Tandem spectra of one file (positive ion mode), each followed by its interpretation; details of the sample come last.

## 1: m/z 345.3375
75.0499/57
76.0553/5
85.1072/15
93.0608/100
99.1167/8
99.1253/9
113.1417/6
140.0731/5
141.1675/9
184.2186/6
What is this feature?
Ion formula probably C21H45O3+. Much of the strong signal is not assigned to this ion. Retention 8.0 min.

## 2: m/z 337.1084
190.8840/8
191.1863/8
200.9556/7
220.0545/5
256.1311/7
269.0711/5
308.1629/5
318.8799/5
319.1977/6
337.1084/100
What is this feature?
Ion formula probably C20H17O5+. This scan alone may not settle the call. Retention 9.2 min.

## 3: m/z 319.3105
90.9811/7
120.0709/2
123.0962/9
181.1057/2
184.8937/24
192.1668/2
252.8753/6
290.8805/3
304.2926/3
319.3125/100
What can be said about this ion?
Ion formula probably C21H39N2+. This scan alone may not settle the call. Retention 8.8 min.

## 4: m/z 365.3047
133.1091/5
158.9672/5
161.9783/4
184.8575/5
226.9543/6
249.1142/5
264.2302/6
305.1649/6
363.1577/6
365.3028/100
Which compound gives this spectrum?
Ion formula probably C21H42NaO3+. Another ion of the same compound would help confirm this. Retention 8.0 min.

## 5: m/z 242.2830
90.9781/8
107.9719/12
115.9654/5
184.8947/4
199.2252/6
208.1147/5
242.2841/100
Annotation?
The ion is C16H36N+. This scan alone may not settle the call. Retention 9.2 min.

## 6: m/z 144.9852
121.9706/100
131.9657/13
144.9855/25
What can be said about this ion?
Ion formula probably C5H2N2NaS+. Much of the strong signal is not assigned to this ion. Retention 9.5 min.

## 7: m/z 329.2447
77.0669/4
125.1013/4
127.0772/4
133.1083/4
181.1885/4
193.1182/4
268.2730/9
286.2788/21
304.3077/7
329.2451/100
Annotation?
Ion formula probably C20H34NaO2+. Another ion of the same compound would help confirm this. Retention 8.0 min.

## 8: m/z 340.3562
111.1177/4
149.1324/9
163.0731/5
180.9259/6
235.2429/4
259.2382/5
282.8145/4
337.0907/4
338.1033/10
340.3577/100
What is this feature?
Ion formula probably C22H46NO+. This scan alone may not settle the call. Retention 8.5 min.

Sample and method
Organism: Homo sapiens
MS platform: impact
Method: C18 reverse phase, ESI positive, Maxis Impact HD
Clinical group: healthy
Material: feces
Extract: ethanol-water (9:1)
Time: day 18
Title: Malawi Legume Study
Keywords: Stool, metabolomics
MassIVE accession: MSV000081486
